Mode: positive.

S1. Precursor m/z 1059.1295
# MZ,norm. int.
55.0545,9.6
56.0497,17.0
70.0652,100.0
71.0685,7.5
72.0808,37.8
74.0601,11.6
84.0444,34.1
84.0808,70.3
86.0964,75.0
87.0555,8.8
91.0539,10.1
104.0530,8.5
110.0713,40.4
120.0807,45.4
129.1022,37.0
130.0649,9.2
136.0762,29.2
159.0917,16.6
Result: Fragments with one fitting formula: 159.0917 C10H11N2+, 130.0649 C9H8N+, 110.0713 C5H8N3+, 91.0539 C7H7+, 87.0555 C3H7N2O+, 86.0964 C5H12N+, 84.0808 C5H10N+, 84.0444 C4H6NO+, 74.0601 C3H8NO+, 72.0808 C4H10N+, 70.0652 C4H8N+, 56.0497 C3H6N+, 55.0545 C4H7+. Commonly read as 159.0917 (tryptophan immonium), 110.0713 (histidine immonium), 86.0964 (leucine or isoleucine immonium), though other structures fit. RT = 326 s

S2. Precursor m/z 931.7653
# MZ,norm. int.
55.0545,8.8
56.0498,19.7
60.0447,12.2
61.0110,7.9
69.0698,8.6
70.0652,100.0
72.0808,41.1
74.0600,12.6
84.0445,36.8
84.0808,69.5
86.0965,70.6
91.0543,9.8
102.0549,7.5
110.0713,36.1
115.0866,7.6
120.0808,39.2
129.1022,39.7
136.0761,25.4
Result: Fragments with one fitting formula: 115.0866 C5H11N2O+, 110.0713 C5H8N3+, 102.0549 C4H8NO2+, 91.0543 C7H7+, 86.0965 C5H12N+, 84.0808 C5H10N+, 84.0445 C4H6NO+, 74.0600 C3H8NO+, 72.0808 C4H10N+, 70.0652 C4H8N+, 69.0698 C5H9+, 60.0447 C2H6NO+, 56.0498 C3H6N+, 55.0545 C4H7+. Commonly read as 110.0713 (histidine immonium), 86.0965 (leucine or isoleucine immonium), 84.0808 (lysine or pipecolate immonium), though other structures fit. RT = 326 s

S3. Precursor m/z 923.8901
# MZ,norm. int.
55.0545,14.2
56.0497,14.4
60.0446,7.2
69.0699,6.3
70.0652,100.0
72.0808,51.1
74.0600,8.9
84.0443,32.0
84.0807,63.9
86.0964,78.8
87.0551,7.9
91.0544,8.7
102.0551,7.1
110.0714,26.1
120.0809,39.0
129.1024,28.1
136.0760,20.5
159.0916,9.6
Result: Fragments with one fitting formula: 159.0916 C10H11N2+, 110.0714 C5H8N3+, 102.0551 C4H8NO2+, 91.0544 C7H7+, 87.0551 C3H7N2O+, 86.0964 C5H12N+, 84.0807 C5H10N+, 84.0443 C4H6NO+, 74.0600 C3H8NO+, 72.0808 C4H10N+, 70.0652 C4H8N+, 69.0699 C5H9+, 60.0446 C2H6NO+, 56.0497 C3H6N+, 55.0545 C4H7+. Commonly read as 110.0714 (histidine immonium), 86.0964 (leucine or isoleucine immonium), 84.0807 (lysine or pipecolate immonium), though other structures fit. RT = 327 s

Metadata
Species: Mus musculus
Instrument: Q Exactive
Study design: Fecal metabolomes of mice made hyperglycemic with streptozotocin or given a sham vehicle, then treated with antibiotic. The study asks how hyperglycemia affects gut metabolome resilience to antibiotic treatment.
Material: feces
Strain: C57BL/6J
Method: Q Exactive
Data set: Hyperglycemic Gut Antibiotic Resilience
